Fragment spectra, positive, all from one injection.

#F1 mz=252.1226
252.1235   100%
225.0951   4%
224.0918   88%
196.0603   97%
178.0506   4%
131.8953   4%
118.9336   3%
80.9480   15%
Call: Likely CCOC(=O)c1cc(C(=O)OCC)c(C)nc1C (C13H17NO4, [M+H]+). Class: Pyridines and derivatives. Estimated probability 0.73. RT 395 s.
Peaks:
178.0506: C9H8NO3+ loss of C4H10O
196.0603: C9H10NO4+ loss of C4H8
224.0918: C11H14NO4+ loss of C2H4
252.1235: precursor
Structure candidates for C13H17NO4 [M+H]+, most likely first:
CCOC(=O)c1cc(C(=O)OCC)c(C)nc1C 0.73
diethyl 2-ethylpyridine-3,5-dicarboxylate, CCOC(=O)c1cnc(CC)c(C(=O)OCC)c1 0.08
something else 0.19

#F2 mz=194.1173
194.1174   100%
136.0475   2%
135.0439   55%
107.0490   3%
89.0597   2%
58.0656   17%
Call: Likely formula C11H16NO2 ([M]+, ion C11H16NO2+). Estimated probability 0.88. RT 398 s.
Peaks:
58.0656: C3H8N+
107.0490: C7H7O+ loss of C4H9NO
135.0439: C8H7O2+ loss of C3H9N
194.1174: precursor
Structure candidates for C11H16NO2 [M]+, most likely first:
(4-carboxyphenyl)methyl-trimethylazanium, C[N+](C)(C)Cc1ccc(C(=O)O)cc1 0.56
(3-carboxyphenyl)methyl-trimethylazanium, C[N+](C)(C)Cc1cccc(C(=O)O)c1 0.06
something else 0.38

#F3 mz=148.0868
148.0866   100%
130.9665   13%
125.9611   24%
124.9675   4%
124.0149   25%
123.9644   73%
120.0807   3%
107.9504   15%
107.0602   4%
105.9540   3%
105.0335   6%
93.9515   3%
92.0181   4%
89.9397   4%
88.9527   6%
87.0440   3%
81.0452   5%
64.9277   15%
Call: Best ion formula, uncertain: C8H10N3+. This ion alone may not settle the call. Some main peaks are unassigned, so the spectrum may be mixed. RT 396 s.

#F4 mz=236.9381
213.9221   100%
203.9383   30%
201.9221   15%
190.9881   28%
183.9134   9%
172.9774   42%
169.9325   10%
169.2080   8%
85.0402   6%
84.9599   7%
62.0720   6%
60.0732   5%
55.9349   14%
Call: Reads as inorganic or metal-containing ion. Estimated probability 0.80. RT 397 s.

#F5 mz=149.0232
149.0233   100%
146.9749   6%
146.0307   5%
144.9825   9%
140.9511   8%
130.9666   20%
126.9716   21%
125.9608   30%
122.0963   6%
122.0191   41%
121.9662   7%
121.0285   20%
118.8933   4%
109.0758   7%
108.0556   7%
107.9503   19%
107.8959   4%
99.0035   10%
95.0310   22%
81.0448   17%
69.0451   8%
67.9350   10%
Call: Best ion formula, uncertain: C8H5O3+. A better scan would help confirm this. RT 392 s.

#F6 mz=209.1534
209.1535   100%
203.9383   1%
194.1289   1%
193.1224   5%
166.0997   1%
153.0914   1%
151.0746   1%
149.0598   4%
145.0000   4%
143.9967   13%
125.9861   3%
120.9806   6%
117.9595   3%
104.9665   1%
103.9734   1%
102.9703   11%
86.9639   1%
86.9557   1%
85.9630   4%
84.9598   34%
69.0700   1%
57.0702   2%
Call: Best ion formula, uncertain: C13H21O2+. This spectrum alone may not be enough to confirm it. RT 395 s.

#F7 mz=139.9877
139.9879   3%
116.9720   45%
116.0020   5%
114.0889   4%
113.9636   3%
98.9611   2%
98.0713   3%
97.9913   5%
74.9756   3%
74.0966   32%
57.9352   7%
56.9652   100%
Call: Reads as inorganic or metal-containing ion. Estimated probability 0.80. RT 397 s.

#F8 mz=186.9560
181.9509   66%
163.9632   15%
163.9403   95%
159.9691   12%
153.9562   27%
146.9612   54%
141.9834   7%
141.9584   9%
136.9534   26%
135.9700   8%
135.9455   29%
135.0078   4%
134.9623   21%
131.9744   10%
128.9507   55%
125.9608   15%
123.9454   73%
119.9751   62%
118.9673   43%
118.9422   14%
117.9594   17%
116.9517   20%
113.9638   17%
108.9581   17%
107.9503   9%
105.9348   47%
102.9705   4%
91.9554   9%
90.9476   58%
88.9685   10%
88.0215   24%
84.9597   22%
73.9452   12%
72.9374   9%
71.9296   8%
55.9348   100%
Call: Reads as inorganic or metal-containing ion. Estimated probability 0.80. RT 393 s.

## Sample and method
Organism or sample type: Homo sapiens
MS platform: Q Exactive
Sample: method: Luna 1.6 um C18 Polar; dose: dilution factor 125; extract: 80% ethanol; material: serum (NIST SRM 1950)
Study: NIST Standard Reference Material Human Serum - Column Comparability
